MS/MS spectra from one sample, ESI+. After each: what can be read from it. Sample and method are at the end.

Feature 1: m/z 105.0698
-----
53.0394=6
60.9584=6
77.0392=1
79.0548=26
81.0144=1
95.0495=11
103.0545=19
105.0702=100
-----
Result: Ion formula C8H9+; adduct and structure open. Observed at 4.5 min.

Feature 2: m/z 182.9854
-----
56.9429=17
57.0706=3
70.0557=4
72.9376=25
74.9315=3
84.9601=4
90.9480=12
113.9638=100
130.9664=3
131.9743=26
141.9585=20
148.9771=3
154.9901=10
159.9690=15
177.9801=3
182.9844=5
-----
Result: Likely inorganic or metal-containing ion. Observed at 4.5 min.

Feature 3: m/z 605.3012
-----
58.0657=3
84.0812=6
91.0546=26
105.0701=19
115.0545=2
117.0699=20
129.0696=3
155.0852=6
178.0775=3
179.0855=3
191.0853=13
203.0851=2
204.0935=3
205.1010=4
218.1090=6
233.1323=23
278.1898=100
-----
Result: Low-mass fragments fit 155.0852 C12H11+, 117.0699 C9H9+, 105.0701 C8H9+, 91.0546 C7H7+, 84.0812 C5H10N+. Tentative formulas, best first: C38H41N2O5+ 0.22. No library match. Observed at 4.5 min.

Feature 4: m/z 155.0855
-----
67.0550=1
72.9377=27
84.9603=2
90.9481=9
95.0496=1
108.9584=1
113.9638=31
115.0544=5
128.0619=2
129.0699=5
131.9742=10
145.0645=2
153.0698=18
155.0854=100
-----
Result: Tentative composition C12H11+. Possibly formed in the source. Observed at 4.5 min.

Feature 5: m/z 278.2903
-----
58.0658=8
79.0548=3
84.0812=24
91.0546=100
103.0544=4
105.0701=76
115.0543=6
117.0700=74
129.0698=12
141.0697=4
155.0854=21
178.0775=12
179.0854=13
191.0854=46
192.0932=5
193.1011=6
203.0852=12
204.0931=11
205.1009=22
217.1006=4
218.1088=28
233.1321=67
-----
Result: Low-mass fragments fit 58.0658 C3H8N+. Formula: undetermined. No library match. Observed at 4.5 min.

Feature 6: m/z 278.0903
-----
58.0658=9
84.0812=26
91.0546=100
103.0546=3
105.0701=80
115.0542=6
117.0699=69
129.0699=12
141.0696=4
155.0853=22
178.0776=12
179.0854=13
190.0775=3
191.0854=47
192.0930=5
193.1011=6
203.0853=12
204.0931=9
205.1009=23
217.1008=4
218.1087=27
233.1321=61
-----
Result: Low-mass fragments fit 155.0853 C12H11+, 129.0699 C10H9+, 117.0699 C9H9+, 115.0542 C9H7+, 105.0701 C8H9+, 91.0546 C7H7+, 84.0812 C5H10N+, 58.0658 C3H8N+. Formula: undetermined. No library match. Observed at 4.5 min.

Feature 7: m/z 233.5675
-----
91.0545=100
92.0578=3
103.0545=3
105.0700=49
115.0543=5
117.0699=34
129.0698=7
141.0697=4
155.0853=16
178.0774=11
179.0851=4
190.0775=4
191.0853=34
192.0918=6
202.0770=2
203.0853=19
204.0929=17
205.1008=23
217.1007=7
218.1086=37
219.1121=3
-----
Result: Formula: undetermined. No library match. Observed at 4.5 min.

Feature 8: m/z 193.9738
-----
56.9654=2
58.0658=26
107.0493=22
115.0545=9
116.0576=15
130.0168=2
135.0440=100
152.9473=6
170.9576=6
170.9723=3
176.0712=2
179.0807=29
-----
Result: Formula: undetermined. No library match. Observed at 4.6 min.

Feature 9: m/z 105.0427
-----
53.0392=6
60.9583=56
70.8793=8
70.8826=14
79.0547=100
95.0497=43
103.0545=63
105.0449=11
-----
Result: Low-mass fragments fit 53.0392 C4H5+. Formula: undetermined. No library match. Observed at 4.6 min.

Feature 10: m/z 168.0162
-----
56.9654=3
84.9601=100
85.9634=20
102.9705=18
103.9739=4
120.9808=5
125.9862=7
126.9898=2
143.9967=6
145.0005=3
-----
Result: Likely inorganic or metal-containing ion. Observed at 4.6 min.

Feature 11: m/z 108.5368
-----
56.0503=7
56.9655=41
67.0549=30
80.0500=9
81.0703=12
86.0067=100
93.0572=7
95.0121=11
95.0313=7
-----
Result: Formula: undetermined. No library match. Observed at 4.6 min.

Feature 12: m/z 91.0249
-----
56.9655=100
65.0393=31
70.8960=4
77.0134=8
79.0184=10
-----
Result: Formula: undetermined. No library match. Observed at 4.6 min.

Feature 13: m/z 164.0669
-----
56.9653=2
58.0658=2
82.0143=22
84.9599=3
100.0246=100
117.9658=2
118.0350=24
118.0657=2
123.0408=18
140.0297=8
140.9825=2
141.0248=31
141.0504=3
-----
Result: Probably not a sample metabolite as such: magnesium adduct ion, MgC6H10N3O+. Observed at 4.6 min.

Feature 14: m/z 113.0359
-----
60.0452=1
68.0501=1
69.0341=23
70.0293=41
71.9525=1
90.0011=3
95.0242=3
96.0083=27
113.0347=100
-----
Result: Tentatively Uracil, O=c1cc[nH]c(=O)[nH]1 (C4H4N2O2, [M+H]+). Observed at 4.6 min.
Peaks:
70.0293 = C3H4NO+
95.0242 = C4H3N2O+
96.0083 = C4H2NO2+
113.0347 = C4H5N2O2+ (precursor)
Possible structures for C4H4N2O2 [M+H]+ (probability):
Uracil, O=c1cc[nH]c(=O)[nH]1: 0.52
not listed: 0.48

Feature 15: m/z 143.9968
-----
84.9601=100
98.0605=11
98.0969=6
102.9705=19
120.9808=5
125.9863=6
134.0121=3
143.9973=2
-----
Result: Probably not a sample metabolite as such: calcium adduct ion, CaC4H5N2Na+. Observed at 4.6 min.

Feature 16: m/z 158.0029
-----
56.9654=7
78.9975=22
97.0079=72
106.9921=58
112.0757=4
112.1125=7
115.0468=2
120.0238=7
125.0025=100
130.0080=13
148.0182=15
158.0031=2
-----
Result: Precursor loses CO to 130.0080. Formula: undetermined. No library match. Observed at 4.7 min.

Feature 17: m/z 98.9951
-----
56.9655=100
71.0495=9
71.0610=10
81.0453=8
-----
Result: Likely inorganic or metal-containing ion. A better scan would help confirm this. Observed at 4.7 min.

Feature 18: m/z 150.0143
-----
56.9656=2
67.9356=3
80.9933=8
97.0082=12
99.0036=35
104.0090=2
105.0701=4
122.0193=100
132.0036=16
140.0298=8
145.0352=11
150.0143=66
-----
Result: Precursor loses H2O to 132.0036, CO to 122.0193. Formula: undetermined. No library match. Observed at 4.7 min.

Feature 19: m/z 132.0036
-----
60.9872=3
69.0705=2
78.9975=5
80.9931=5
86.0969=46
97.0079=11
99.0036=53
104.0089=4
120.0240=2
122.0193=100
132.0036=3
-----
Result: Probably not a sample metabolite as such: magnesium adduct ion, MgC4H5O2Na+. Observed at 4.7 min.

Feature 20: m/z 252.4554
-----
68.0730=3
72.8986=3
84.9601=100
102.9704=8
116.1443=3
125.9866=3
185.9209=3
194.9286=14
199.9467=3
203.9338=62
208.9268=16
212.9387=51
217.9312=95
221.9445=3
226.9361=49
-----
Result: Likely inorganic or metal-containing ion. Observed at 4.7 min.

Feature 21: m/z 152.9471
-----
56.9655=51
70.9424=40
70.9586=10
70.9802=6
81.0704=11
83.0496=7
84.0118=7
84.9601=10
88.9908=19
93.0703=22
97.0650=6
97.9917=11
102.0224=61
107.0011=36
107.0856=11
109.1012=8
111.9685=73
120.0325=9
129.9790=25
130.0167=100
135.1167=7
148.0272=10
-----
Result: Formula: undetermined. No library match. Observed at 4.7 min.

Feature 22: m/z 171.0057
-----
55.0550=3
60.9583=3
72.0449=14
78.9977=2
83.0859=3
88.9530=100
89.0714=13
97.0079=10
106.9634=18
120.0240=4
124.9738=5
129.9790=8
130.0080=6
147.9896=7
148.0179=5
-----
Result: Formula: undetermined. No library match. Observed at 4.7 min.

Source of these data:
MS platform: Q Exactive Plus
Preparation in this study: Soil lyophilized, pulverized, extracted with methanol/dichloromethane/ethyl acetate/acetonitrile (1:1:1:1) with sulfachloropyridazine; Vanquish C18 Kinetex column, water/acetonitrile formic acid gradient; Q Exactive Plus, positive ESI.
Run details: method: C18 reverse phase, positive mode, Q Exactive Plus; run type: standard; extract: methanol/dichloromethane/ethyl acetate/acetonitrile 1:1:1:1
Data set: Universtiy of Oklahoma USA soils 2019
